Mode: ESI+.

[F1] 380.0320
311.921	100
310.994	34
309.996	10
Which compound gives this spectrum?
Likely inorganic or metal-containing ion. This scan alone may not settle the call. Confidence 0.78. tR 9.4 min. Collision energy 35.

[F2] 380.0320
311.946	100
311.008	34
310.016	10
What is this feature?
Likely inorganic or metal-containing ion. This scan alone may not settle the call. Confidence 0.78. tR 9.4 min. Collision energy 35.

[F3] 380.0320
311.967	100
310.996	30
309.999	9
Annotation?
Likely inorganic or metal-containing ion. This scan alone may not settle the call. Confidence 0.78. tR 9.5 min. Collision energy 35.

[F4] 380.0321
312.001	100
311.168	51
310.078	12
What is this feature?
Likely inorganic or metal-containing ion. This scan alone may not settle the call. Confidence 0.78. tR 9.5 min. Collision energy 35.

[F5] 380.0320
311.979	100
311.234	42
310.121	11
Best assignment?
Likely inorganic or metal-containing ion. This scan alone may not settle the call. Confidence 0.78. tR 9.5 min. Collision energy 35.

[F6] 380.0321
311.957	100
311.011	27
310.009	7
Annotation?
Likely inorganic or metal-containing ion. This scan alone may not settle the call. Confidence 0.78. tR 9.6 min. Collision energy 35.

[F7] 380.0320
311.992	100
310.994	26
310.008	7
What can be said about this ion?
Likely inorganic or metal-containing ion. This scan alone may not settle the call. Confidence 0.78. tR 9.6 min. Collision energy 35.

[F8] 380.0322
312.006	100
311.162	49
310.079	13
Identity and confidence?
Likely inorganic or metal-containing ion. This scan alone may not settle the call. Confidence 0.78. tR 9.6 min. Collision energy 35.

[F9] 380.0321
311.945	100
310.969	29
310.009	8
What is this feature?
Likely inorganic or metal-containing ion. This scan alone may not settle the call. Confidence 0.78. tR 9.7 min. Collision energy 35.

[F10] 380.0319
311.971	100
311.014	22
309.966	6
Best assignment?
Likely inorganic or metal-containing ion. This scan alone may not settle the call. Confidence 0.78. tR 9.7 min. Collision energy 35.

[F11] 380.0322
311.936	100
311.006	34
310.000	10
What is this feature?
Likely inorganic or metal-containing ion. This scan alone may not settle the call. Confidence 0.78. tR 9.7 min. Collision energy 35.

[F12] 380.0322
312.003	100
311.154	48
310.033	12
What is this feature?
Likely inorganic or metal-containing ion. This scan alone may not settle the call. Confidence 0.78. tR 9.8 min. Collision energy 35.

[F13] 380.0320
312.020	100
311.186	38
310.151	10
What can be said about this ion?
Likely inorganic or metal-containing ion. This scan alone may not settle the call. Confidence 0.78. tR 9.8 min. Collision energy 35.

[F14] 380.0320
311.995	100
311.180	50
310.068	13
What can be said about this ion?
Likely inorganic or metal-containing ion. This scan alone may not settle the call. Confidence 0.78. tR 9.8 min. Collision energy 35.

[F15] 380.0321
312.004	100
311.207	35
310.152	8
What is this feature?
Likely inorganic or metal-containing ion. This scan alone may not settle the call. Confidence 0.78. tR 9.9 min. Collision energy 35.

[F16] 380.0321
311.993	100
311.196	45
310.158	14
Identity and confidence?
Likely inorganic or metal-containing ion. This scan alone may not settle the call. Confidence 0.78. tR 9.9 min. Collision energy 35.

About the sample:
Source given for the study: Spinacia oleracea
Acquired on: LTQ-FT (Thermo Fisher Scientific)
Run details: organism: Spinacia oleracea; tissue: leaf; cultivar: Wasesaradaakari; treatment: UV cut film
Repository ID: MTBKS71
